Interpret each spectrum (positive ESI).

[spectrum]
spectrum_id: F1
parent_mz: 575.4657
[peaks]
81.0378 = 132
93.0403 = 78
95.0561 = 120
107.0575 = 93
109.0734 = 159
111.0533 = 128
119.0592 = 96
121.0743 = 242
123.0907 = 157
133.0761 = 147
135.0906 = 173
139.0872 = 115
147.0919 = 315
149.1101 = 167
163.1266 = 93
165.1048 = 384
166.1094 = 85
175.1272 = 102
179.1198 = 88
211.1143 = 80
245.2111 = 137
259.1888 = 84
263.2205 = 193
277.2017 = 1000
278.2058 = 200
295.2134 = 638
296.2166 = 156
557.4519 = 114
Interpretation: Mass differences fit H2O to 557.4519. Low-mass fragments fit 147.0919 C9H11N2+, 139.0872 C7H11N2O+, 133.0761 C8H9N2+. Eluted at 7.3 min.

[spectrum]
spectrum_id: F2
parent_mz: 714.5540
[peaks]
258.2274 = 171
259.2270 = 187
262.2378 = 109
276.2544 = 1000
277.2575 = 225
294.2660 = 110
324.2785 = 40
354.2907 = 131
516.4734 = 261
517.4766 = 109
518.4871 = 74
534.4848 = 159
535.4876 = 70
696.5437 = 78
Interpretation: Probably HexCer 34:2;O3, C40H75NO9, as [M+H]+. Confidence 0.75. Eluted at 6.9 min.
Peaks: 259.2270: C15H31O3+; 262.2378: C14H32NO3+; 276.2544: C15H34NO3+; 354.2907: C25H38O+•; 696.5437: C40H74NO8+ loss of H2O

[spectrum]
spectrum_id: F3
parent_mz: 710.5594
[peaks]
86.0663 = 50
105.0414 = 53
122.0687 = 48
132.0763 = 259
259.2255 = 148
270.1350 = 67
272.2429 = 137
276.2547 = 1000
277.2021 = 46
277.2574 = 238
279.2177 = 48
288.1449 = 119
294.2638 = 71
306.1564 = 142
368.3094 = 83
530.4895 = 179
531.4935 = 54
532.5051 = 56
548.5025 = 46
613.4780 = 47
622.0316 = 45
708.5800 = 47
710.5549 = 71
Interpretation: Probably HexCer 35:3;O2, C41H75NO8, as [M+H]+. A better scan would help confirm this. Confidence 0.74. Eluted at 7.1 min.
Peaks: 259.2255: C15H31O3+; 270.1350: C13H20NO5+; 276.2547: C15H34NO3+; 277.2021: C14H29O5+; 279.2177: C14H31O5+; 288.1449: C13H22NO6+; 306.1564: C13H24NO7+; 548.5025: C35H66NO3+; 710.5549: C41H76NO8+ precursor

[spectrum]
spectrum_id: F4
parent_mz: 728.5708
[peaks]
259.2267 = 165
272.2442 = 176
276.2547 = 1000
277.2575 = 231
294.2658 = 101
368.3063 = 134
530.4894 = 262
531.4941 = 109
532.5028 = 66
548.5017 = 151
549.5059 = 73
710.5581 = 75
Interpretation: Tentatively the lipid HexCer 35:2;O3 (C41H77NO9, [M+H]+). A better scan would help confirm this. Confidence 0.70. Eluted at 7.1 min.
Peaks: 259.2267: C15H31O3+; 276.2547: C15H34NO3+; 368.3063: C26H40O+•; 548.5017: C35H66NO3+; 710.5581: C41H76NO8+ loss of H2O

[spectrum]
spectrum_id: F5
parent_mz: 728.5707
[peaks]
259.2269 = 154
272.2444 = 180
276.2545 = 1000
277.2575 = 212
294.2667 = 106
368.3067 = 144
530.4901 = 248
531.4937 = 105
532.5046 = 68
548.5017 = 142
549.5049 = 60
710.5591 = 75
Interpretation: Tentatively the lipid HexCer 35:2;O3 (C41H77NO9, [M+H]+). A better scan would help confirm this. Confidence 0.69. Eluted at 7.1 min.
Peaks: 259.2269: C15H31O3+; 276.2545: C15H34NO3+; 368.3067: C26H40O+•; 548.5017: C35H66NO3+; 710.5591: C41H76NO8+ loss of H2O

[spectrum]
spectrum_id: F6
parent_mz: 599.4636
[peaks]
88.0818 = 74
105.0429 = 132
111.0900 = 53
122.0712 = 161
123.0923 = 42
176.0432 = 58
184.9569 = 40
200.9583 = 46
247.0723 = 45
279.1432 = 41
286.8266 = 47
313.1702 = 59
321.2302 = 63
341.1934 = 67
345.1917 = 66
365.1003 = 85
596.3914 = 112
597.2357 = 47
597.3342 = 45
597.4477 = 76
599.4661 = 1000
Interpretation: Low-mass fragments fit 123.0923 C7H11N2+, 122.0712 C6H8N3+. Eluted at 7.7 min.

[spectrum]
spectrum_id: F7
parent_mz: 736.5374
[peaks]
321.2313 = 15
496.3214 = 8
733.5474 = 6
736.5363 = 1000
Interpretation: Tentatively the lipid HexCer 34:2;O3 (C40H75NO9, [M+Na]+). Another ion of the same compound would help confirm this. Confidence 0.70. Eluted at 6.9 min.
Peaks: 321.2313: C19H31NO3+•; 736.5363: C40H75NNaO9+ precursor

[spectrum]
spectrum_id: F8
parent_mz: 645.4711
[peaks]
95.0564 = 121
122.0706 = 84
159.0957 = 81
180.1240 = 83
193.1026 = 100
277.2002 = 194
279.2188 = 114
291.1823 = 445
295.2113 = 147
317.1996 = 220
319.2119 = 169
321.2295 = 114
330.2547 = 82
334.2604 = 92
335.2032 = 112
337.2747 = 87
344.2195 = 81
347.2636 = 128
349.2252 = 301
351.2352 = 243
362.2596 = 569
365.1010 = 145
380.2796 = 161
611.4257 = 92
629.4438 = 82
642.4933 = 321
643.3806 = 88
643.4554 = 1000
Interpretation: Low-mass fragments fit 122.0706 C6H8N3+. Eluted at 6.9 min.

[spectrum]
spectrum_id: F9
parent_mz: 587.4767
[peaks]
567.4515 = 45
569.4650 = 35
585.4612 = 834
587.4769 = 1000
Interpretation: Ranked ion formulas (unconfirmed): C36H63N2O4+ (79% of fragment height). Eluted at 6.7 min.

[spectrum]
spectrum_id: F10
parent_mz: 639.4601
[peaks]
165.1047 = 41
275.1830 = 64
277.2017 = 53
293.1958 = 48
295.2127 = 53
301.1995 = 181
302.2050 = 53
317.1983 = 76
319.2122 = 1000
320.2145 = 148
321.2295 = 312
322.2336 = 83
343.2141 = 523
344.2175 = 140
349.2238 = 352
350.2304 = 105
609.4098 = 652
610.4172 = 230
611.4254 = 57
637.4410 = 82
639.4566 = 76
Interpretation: Ranked ion formulas (unconfirmed): C35H63N2O8+ (92% of fragment height). Eluted at 6.8 min.

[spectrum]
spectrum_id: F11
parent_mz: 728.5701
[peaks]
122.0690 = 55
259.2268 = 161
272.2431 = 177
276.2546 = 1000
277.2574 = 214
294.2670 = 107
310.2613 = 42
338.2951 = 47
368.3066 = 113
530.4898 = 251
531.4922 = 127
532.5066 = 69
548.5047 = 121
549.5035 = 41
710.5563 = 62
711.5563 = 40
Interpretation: Tentatively the lipid HexCer 35:2;O3 (C41H77NO9, [M+H]+). A better scan would help confirm this. Confidence 0.69. Eluted at 7.1 min.
Peaks: 259.2268: C15H31O3+; 276.2546: C15H34NO3+; 368.3066: C26H40O+•; 531.4922: C39H63+; 532.5066: C35H66NO2+; 548.5047: C35H66NO3+; 549.5035: C39H65O+; 710.5563: C41H76NO8+ loss of H2O

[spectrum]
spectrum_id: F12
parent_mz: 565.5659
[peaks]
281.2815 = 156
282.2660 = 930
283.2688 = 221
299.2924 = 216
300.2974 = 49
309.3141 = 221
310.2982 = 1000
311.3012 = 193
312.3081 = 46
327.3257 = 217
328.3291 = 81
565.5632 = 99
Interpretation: Ranked ion formulas (unconfirmed): C36H73N2O2+ (46% of fragment height). Eluted at 7.4 min.

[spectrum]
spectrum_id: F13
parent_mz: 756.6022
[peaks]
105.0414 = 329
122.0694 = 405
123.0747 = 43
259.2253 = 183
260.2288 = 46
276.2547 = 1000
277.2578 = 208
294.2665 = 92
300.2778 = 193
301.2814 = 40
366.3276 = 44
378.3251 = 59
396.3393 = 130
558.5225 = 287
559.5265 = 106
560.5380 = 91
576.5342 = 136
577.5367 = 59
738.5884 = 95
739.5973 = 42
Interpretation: Probably HexCer 37:2;O3, C43H81NO9, as [M+H]+. A better scan would help confirm this. Confidence 0.76. Eluted at 7.6 min.
Peaks: 276.2547: C15H34NO3+; 396.3393: C28H44O+•; 558.5225: C37H68NO2+; 560.5380: C37H70NO2+; 576.5342: C37H70NO3+; 738.5884: C43H80NO8+ loss of H2O

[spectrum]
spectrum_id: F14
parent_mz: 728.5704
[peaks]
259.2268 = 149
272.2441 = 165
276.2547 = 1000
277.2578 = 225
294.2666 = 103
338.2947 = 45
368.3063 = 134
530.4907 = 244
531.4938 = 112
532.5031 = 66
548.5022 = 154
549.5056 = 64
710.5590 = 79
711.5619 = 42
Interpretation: Probably HexCer 35:2;O3, C41H77NO9, as [M+H]+. A better scan would help confirm this. Confidence 0.70. Eluted at 7.1 min.
Peaks: 259.2268: C15H31O3+; 276.2547: C15H34NO3+; 368.3063: C26H40O+•; 548.5022: C35H66NO3+; 710.5590: C41H76NO8+ loss of H2O

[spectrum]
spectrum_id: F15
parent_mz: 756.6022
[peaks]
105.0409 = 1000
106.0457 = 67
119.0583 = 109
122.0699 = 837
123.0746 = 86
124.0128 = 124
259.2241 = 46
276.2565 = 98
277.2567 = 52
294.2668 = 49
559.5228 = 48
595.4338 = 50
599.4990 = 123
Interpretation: Tentative composition C43H82NO9+. A better scan would help confirm this. Eluted at 7.6 min.

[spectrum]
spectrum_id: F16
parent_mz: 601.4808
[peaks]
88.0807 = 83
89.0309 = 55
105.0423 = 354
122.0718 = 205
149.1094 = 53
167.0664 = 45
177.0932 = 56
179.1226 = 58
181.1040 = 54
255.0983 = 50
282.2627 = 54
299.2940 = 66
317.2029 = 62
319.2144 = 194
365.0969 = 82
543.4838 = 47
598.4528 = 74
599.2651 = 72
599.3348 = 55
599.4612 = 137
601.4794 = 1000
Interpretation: Ranked ion formulas (unconfirmed): C33H65N2O7+ (57% of fragment height). Eluted at 7.4 min.

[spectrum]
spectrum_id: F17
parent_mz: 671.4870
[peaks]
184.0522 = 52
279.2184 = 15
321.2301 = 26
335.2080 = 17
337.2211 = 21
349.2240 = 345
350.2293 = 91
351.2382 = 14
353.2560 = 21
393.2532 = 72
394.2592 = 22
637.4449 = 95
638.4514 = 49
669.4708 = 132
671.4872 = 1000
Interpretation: Ranked ion formulas (unconfirmed): C36H67N2O9+ (93% of fragment height). Eluted at 7.0 min.

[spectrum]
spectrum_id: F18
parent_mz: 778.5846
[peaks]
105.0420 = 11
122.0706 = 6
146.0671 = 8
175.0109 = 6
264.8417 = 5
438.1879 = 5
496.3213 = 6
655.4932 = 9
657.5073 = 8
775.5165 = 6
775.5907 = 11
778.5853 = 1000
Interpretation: Tentatively the lipid HexCer 37:2;O3 (C43H81NO9, [M+Na]+). Another ion of the same compound would help confirm this. Confidence 0.62. Eluted at 7.5 min.
Peaks: 175.0109: C5H5NO6+•; 655.4932: C41H67O6+; 778.5853: C43H81NNaO9+ precursor

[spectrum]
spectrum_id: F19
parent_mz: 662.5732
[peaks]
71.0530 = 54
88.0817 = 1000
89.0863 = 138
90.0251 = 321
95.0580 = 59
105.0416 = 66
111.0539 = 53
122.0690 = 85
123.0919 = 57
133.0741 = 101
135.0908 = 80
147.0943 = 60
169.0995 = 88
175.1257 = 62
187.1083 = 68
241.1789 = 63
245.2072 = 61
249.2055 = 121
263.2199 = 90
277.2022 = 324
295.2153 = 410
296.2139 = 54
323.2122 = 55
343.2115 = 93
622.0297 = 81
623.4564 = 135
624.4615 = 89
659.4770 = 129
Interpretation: Low-mass fragments fit 135.0908 C8H11N2+, 123.0919 C7H11N2+. Eluted at 7.3 min.

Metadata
Study organism: Several mushrooms species
MS platform: impact HD
Setting: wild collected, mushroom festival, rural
Material: mushroom fruiting body tissue
Extract: methanol
Dataset: Mount Pisgah Mushrooms 2019 Samples
